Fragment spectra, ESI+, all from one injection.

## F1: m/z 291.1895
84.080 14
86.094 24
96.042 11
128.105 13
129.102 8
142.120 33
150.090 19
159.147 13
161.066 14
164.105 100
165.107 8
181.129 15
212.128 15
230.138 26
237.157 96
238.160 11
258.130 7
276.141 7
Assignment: Losses from the precursor: 3 H2O to 237.157, C5H8O4 to 159.147. Fragments with one fitting formula: 129.102 C6H13N2O+, 84.080 C5H10N+. Candidate ion formulas, none certain: C13H27N2O5+ 0.38. Retention time: 23 s.

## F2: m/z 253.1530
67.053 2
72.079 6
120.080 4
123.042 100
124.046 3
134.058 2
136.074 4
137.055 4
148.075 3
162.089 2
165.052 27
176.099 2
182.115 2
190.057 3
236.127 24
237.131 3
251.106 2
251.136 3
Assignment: [M+H]+ of C13H20N2O3, probably N-(4-aminobutyl)-3-(3,4-dihydroxyphenyl)propanimidic acid, NCCCCNC(=O)CCc1ccc(O)c(O)c1. Likely class: Phenols. Estimated probability 0.71. Retention time: 26 s.
Fragment ions: 72.079 = C4H10N+ (*CCCCN); 123.042 = C7H7O2+ (*Cc1ccc(O)c(O)c1); 136.074 = C8H10NO+; 165.052 = C9H9O3+ (*C(=O)CCc1ccc(O)c(O)c1); 236.127 = C13H18NO3+
Possible structures for C13H20N2O3 [M+H]+ (probability): 71% N-(4-aminobutyl)-3-(3,4-dihydroxyphenyl)propanimidic acid, NCCCCNC(=O)CCc1ccc(O)c(O)c1; 29% something else

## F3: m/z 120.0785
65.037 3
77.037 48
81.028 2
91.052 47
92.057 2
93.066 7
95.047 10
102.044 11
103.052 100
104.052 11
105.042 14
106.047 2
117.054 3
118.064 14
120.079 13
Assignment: Losses from the precursor: NH3 to 103.052. Candidate ion formulas, none certain: C6H11NNa+ 0.10. Retention time: 27 s.

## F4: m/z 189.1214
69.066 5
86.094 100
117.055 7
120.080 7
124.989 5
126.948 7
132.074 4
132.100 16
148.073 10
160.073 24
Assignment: Likely formula C8H16N2O3 ([M+H]+, ion C8H17N2O3+). Estimated probability 0.90. Retention time: 30 s.
Fragment ions: 86.094 = C5H12N+; 117.055 = C5H9O3+; 132.100 = C6H14NO2+

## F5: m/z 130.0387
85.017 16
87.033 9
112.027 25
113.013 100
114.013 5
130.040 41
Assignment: Losses from the precursor: H2O to 112.027, CH3NO to 85.017. Candidate ion formulas, none certain: C7H4N3+ 0.17. Retention time: 32 s.

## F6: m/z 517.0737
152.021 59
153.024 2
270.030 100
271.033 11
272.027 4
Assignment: Best ion formula, uncertain: C16H20F2N6NaO6S2+. Estimated probability 0.90. Retention time: 35 s.

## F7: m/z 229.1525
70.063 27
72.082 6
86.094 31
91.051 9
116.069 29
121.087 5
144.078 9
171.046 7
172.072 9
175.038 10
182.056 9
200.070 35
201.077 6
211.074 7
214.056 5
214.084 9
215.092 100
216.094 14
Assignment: The ion is C11H21N2O3+. This scan alone may not settle the call. Much of the strong signal is not assigned to this ion. Retention time: 43 s.

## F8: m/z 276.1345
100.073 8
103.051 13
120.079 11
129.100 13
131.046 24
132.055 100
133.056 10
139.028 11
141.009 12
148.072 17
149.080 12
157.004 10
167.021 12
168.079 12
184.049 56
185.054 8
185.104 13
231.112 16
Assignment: Reads as calcium adduct ion (CaC10H24N2O4+). Estimated probability 0.52. Retention time: 46 s.

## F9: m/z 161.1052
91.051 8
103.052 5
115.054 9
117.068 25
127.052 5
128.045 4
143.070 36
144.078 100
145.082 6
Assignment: Losses from the precursor: NH3 to 144.078. Candidate ion formulas, none certain: C10H13N2+ 0.97. If right, neutral C10H12N2, [M+H]+. If C10H13N2+: fragment formulas: 144.078 C10H10N+, 117.068 C9H9+, 115.054 C9H7+, 103.052 C8H7+. Retention time: 68 s.

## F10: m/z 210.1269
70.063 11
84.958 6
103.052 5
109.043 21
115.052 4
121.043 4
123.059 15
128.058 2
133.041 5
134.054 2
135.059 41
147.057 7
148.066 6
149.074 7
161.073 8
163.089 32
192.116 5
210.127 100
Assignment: [M+H]+ of C12H16FNO; best candidate, uncertain: [(3S,4R)-4-(4-fluorophenyl)piperidin-3-yl]methanol, OCC1CNCCC1c1ccc(F)cc1. Estimated probability 0.56. Retention time: 114 s.
Fragment ions: 103.052 = C8H7+; 109.043 = C7H6F+; 115.052 = C9H7+; 121.043 = C8H6F+; 123.059 = C8H8F+; 135.059 = C9H8F+; 147.057 = C10H8F+; 149.074 = C10H10F+; 161.073 = C11H10F+; 163.089 = C11H12F+; 192.116 = C12H15FN+; 210.127 = C12H17FNO+ (precursor)
Possible structures for C12H16FNO [M+H]+ (probability): 56% [(3S,4R)-4-(4-fluorophenyl)piperidin-3-yl]methanol, OCC1CNCCC1c1ccc(F)cc1; 44% something else

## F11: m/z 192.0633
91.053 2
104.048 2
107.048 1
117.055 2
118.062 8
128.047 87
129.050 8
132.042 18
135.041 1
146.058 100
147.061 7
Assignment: [M+H]+ of C10H9NO3, probably (2-oxo-2,3-dihydro-1H-indol-3-yl)acetic acid, O=C(O)CC1C(O)=Nc2ccccc21. Estimated probability 0.88. Retention time: 147 s.
Fragment ions: 128.047 = C9H6N+; 132.042 = C8H6NO+ (*C1C(O)=Nc2ccccc21); 146.058 = C9H8NO+
Possible structures for C10H9NO3 [M+H]+ (probability): 88% (2-oxo-2,3-dihydro-1H-indol-3-yl)acetic acid, O=C(O)CC1C(O)=Nc2ccccc21; 12% something else

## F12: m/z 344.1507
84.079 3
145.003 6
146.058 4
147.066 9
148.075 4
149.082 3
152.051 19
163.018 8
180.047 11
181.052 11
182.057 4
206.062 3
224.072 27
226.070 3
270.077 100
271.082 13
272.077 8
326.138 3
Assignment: Best ion formula, uncertain: C16H26NO5S+. Estimated probability 0.65. Retention time: 149 s.
Fragment ions: 146.058 = C9H8NO+; 148.075 = C9H10NO+; 152.051 = C8H10NS+; 163.018 = C9H7OS+; 180.047 = C9H10NOS+; 181.052 = C6H13O4S+; 224.072 = C11H14NO2S+; 270.077 = C12H16NO4S+

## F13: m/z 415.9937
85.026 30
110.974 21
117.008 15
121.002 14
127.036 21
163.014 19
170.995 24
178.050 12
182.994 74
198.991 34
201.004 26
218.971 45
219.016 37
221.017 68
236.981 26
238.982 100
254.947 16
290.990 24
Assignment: Reads as metal adduct ion. Estimated probability 0.68. Retention time: 149 s.

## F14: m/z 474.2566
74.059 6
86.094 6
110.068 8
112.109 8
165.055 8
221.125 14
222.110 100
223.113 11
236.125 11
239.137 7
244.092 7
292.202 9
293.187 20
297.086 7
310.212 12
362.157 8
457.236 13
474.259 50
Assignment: Tentatively NCCCN(CCCCNC(=O)CCc1ccc(O)c(O)c1)C(=O)CCc1ccc(O)c(O)c1 or a related isomer (C25H35N3O6, [M+H]+). Likely class: Phenols. Estimated probability 0.51. Retention time: 158 s.
Fragment ions: 74.059 = C3H8NO+; 112.109 = C7H14N+; 221.125 = C12H17N2O2+; 222.110 = C12H16NO3+; 236.125 = C13H18NO3+; 239.137 = C12H19N2O3+; 292.202 = C21H26N+; 293.187 = C21H25O+; 362.157 = C19H24NO6+; 474.259 = C25H36N3O6+ (precursor)
Possible structures for C25H35N3O6 [M+H]+ (probability): 25% Di-dihydrocaffeoyl spermidine, O=C(CCc1ccc(O)c(O)c1)NCCCCNCCCNC(=O)CCc1ccc(O)c(O)c1; 20% NCCCCN(CCCNC(=O)CCc1ccc(O)c(O)c1)C(=O)CCc1ccc(O)c(O)c1; 17% NCCCN(CCCCNC(=O)CCc1ccc(O)c(O)c1)C(=O)CCc1ccc(O)c(O)c1; 38% something else

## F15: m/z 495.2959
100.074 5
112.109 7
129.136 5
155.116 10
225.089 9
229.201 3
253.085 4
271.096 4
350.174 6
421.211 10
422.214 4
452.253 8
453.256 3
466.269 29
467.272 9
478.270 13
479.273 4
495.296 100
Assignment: Likely formula C28H38N4O4 ([M+H]+, ion C28H39N4O4+). Estimated probability 0.75. Retention time: 164 s.
Fragment ions: 100.074 = C5H10NO+; 112.109 = C7H14N+; 129.136 = C7H17N2+; 155.116 = C8H15N2O+; 225.089 = C15H13O2+; 229.201 = C11H25N4O+; 253.085 = C16H13O3+; 421.211 = C25H29N2O4+; 452.253 = C26H34N3O4+; 466.269 = C27H36N3O4+; 495.296 = C28H39N4O4+ (precursor)
Possible structures for C28H38N4O4 [M+H]+ (probability): 17% O=C1CC2NCCCNCCCCN(CCCN1)C(=O)CCc1ccc(O)c(c1)Oc1ccc2cc1 (in silico); 83% something else

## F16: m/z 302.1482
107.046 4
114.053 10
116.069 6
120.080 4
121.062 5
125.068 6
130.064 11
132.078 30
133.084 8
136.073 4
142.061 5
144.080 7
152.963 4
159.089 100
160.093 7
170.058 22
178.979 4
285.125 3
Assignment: Likely trp-pro, NC(Cc1c[nH]c2ccccc12)C(=O)N1CCCC1C(=O)O or a close isomer (C16H19N3O3, [M+H]+). Estimated probability 0.83. Retention time: 165 s.
Fragment ions: 114.053 = C5H8NO2+; 116.069 = C5H10NO2+; 120.080 = C8H10N+; 121.062 = C8H9O+; 130.064 = C9H8N+; 132.078 = C9H10N+; 144.080 = C10H10N+; 159.089 = C10H11N2+; 170.058 = C11H8NO+
Possible structures for C16H19N3O3 [M+H]+ (probability): 83% trp-pro, NC(Cc1c[nH]c2ccccc12)C(=O)N1CCCC1C(=O)O; 17% something else

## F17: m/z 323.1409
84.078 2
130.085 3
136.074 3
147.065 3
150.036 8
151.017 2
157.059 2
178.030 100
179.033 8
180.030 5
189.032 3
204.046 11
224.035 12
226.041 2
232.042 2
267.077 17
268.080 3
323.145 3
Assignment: Likely formula C16H22N2O3S ([M+H]+, ion C16H23N2O3S+). Estimated probability 0.78. Retention time: 165 s.
Fragment ions: 150.036 = C8H8NS+; 178.030 = C9H8NOS+; 204.046 = C11H10NOS+; 224.035 = C10H10NO3S+; 267.077 = C12H15N2O3S+

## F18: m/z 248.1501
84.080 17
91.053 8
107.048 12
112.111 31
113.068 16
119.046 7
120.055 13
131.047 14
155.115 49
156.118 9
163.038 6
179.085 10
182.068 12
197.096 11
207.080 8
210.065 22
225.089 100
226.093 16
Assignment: Fragments with one fitting formula: 112.111 C7H14N+, 84.080 C5H10N+. Often a marker: 84.080 (lysine or pipecolate immonium); isomers are possible. Retention time: 166 s.

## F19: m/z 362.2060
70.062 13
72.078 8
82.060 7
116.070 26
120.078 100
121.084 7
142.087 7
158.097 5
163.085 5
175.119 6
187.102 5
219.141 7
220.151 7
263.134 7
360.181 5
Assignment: Tentatively Phe-Val-Pro, CC(C)C(NC(=O)C(N)Cc1ccccc1)C(=O)N1CCCC1C(=O)O or a related isomer (C19H27N3O4, [M+H]+). Estimated probability 0.60. Retention time: 168 s.
Fragment ions: 116.070 = C5H10NO2+; 120.078 = C8H10N+; 163.085 = C9H11N2O+; 220.151 = C10H22NO4+; 263.134 = C14H19N2O3+
Possible structures for C19H27N3O4 [M+H]+ (probability): 60% Phe-Val-Pro, CC(C)C(NC(=O)C(N)Cc1ccccc1)C(=O)N1CCCC1C(=O)O; 40% something else

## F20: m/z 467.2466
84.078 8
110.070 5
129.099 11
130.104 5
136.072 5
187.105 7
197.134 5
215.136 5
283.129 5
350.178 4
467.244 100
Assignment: Likely formula C22H34N4O7 ([M+H]+, ion C22H35N4O7+). This scan alone may not settle the call. Estimated probability 0.84. Retention time: 169 s.
Fragment ions: 84.078 = C5H10N+; 110.070 = C5H8N3+; 187.105 = C8H15N2O3+; 215.136 = C10H19N2O3+; 467.244 = C22H35N4O7+ (precursor)
Possible structures for C22H34N4O7 [M+H]+ (probability): 13% CC(C)CC(NC(=O)C(NC(=O)C(N)Cc1ccccc1)C(C)O)C(=O)NC(CO)C(=O)O (in silico); 5% CCC(C)C(NC(=O)C(NC(=O)C(N)Cc1ccccc1)C(C)O)C(=O)NC(CO)C(=O)O (in silico); 82% something else

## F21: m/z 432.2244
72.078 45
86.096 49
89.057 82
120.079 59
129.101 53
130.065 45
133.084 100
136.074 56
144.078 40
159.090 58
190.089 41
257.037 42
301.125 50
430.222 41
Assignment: Tentatively CC(C)C(N)C(=O)NC(CCC(N)=O)C(=O)NC(Cc1c[nH]c2ccccc12)C(=O)O or a related isomer (C21H29N5O5, [M+H]+). This scan alone may not settle the call. Estimated probability 0.69. Retention time: 177 s.
Fragment ions: 86.096 = C5H12N+; 120.079 = C8H10N+; 129.101 = C6H13N2O+; 130.065 = C9H8N+; 136.074 = C8H10NO+; 144.078 = C10H10N+; 159.090 = C10H11N2+; 301.125 = C15H17N4O3+
Possible structures for C21H29N5O5 [M+H]+ (probability): 69% CC(C)C(N)C(=O)NC(CCC(N)=O)C(=O)NC(Cc1c[nH]c2ccccc12)C(=O)O; 31% something else

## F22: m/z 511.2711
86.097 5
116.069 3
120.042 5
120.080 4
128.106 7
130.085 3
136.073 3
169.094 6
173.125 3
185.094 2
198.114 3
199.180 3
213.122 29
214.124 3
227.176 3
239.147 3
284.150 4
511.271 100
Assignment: Fragments with one fitting formula: 120.080 C8H10N+, 116.069 C5H10NO2+, 86.097 C5H12N+. Often a marker: 86.097 (leucine or isoleucine immonium); isomers are possible. Retention time: 178 s.

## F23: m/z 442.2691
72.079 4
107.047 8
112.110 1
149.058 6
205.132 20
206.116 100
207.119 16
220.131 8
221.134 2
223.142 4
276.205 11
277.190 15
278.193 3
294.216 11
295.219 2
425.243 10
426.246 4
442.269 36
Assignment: Likely formula C25H35N3O4 ([M+H]+, ion C25H36N3O4+). Estimated probability 0.88. Retention time: 182 s.
Fragment ions: 107.047 = C7H7O+; 149.058 = C9H9O2+; 205.132 = C12H17N2O+; 206.116 = C12H16NO2+; 220.131 = C13H18NO2+; 276.205 = C16H26N3O+; 442.269 = C25H36N3O4+ (precursor)
Possible structures for C25H35N3O4 [M+H]+ (probability): 11% NCCCCN(CCCNC(=O)CCc1ccc(O)cc1)C(=O)CCc1ccc(O)cc1 (in silico); 5% O=C(CCc1ccc(O)cc1)NCCCCNCCCNC(=O)CCc1ccc(O)cc1 (in silico); 84% something else

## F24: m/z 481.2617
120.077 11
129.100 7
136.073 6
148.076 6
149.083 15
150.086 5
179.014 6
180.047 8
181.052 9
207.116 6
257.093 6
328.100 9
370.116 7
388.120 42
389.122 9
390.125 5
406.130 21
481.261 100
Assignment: The ion is C20H42NaO11+. Another ion of the same compound would help confirm this. Retention time: 186 s.

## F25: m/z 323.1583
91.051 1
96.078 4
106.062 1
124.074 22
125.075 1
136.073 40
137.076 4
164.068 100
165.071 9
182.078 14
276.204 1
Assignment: Best ion formula, uncertain: C16H23N2O5+. Estimated probability 0.51. Retention time: 187 s.
Fragment ions: 124.074 = C7H10NO+; 136.073 = C8H10NO+; 164.068 = C9H10NO2+; 182.078 = C9H12NO3+

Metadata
Source: Homo sapiens
Acquired on: maXis
Preparation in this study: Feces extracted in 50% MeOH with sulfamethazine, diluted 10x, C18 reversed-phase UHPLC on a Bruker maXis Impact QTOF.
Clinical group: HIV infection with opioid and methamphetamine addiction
Treatment: no buffer
Material: feces
Method: C18 RP-UHPLC, Bruker maXis Impact
Extract: 50% methanol
Data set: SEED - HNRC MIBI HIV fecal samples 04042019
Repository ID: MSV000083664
